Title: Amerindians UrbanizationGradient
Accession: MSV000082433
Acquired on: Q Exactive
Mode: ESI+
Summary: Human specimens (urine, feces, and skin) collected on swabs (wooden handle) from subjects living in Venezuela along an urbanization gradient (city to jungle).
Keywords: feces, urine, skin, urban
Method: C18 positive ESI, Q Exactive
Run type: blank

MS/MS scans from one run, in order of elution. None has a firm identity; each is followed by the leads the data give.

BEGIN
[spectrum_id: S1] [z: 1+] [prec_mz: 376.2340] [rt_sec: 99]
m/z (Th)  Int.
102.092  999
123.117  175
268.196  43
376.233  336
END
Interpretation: Small ions: 123.117 C9H15+, 102.092 C5H12NO+. Ranked ion formulas (unconfirmed): C18H34NO7+ (72% of fragment height). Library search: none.

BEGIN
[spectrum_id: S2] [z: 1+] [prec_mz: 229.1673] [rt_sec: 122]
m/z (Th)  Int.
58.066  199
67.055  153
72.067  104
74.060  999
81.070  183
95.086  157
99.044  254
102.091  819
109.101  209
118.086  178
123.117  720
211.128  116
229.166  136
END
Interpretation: Small ions: 123.117 C9H15+, 118.086 C5H12NO2+, 109.101 C8H13+, 102.091 C5H12NO+, 95.086 C7H11+, 81.070 C6H9+, 74.060 C3H8NO+, 67.055 C5H7+, 58.066 C3H8N+. Formula: undetermined. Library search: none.

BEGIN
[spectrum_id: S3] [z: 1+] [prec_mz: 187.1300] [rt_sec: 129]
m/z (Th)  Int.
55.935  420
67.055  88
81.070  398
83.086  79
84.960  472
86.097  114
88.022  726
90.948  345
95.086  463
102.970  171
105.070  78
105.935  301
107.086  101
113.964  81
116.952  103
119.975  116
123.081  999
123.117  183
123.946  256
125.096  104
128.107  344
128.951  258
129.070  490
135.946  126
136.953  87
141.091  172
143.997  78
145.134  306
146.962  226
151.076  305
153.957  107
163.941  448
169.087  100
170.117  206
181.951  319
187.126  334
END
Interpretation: Small ions: 145.134 C7H17N2O+, 141.091 C8H13O2+, 128.107 C7H14NO+. Formula: undetermined. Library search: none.

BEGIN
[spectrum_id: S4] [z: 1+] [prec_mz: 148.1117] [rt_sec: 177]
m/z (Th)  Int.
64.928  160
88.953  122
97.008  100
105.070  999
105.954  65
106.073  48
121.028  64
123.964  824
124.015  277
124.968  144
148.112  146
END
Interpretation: Ion formula probably C10H14N+. The call may need more than this one scan. Some main peaks are unassigned, so the spectrum may be mixed.

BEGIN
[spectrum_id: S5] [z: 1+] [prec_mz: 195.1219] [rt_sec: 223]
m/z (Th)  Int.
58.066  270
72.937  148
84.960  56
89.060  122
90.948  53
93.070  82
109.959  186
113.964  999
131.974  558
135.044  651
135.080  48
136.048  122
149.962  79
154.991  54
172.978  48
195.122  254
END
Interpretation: Small ions: 93.070 C7H9+, 89.060 C4H9O2+, 58.066 C3H8N+. Formula: undetermined. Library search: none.

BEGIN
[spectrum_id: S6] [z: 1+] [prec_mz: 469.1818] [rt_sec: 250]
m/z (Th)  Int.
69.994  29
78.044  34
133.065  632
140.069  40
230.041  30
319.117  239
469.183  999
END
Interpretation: Ion formula probably C24H30NaO8+.
Peak formulas, by exact mass: 469.183 precursor; 319.117 C15H20NaO6+; 133.065 C9H9O+

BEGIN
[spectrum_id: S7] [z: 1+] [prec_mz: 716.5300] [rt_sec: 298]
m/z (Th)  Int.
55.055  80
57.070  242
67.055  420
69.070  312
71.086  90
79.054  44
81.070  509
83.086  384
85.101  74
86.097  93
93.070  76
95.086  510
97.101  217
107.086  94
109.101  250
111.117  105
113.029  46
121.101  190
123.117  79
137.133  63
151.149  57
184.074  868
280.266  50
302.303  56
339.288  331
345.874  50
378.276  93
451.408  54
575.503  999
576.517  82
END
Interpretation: Small ions: 137.133 C10H17+, 123.117 C9H15+, 121.101 C9H13+, 111.117 C8H15+, 109.101 C8H13+, 107.086 C8H11+, 97.101 C7H13+, 95.086 C7H11+, 93.070 C7H9+, 86.097 C5H12N+, 85.101 C6H13+, 83.086 C6H11+, 81.070 C6H9+, 71.086 C5H11+, 69.070 C5H9+, 67.055 C5H7+, 57.070 C4H9+, 55.055 C4H7+. Formula: undetermined. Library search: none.

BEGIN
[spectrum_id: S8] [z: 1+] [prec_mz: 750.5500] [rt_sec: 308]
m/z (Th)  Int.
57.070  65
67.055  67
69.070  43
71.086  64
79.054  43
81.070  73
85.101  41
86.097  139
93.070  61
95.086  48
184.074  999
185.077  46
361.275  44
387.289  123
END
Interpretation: Small ions: 93.070 C7H9+, 86.097 C5H12N+, 81.070 C6H9+, 71.086 C5H11+, 67.055 C5H7+, 57.070 C4H9+. Ranked ion formulas (unconfirmed): C41H77NNaO9+ (96% of fragment height). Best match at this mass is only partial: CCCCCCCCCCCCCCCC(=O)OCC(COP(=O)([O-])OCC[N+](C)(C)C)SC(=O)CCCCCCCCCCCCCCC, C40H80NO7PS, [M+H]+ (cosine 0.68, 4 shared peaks).
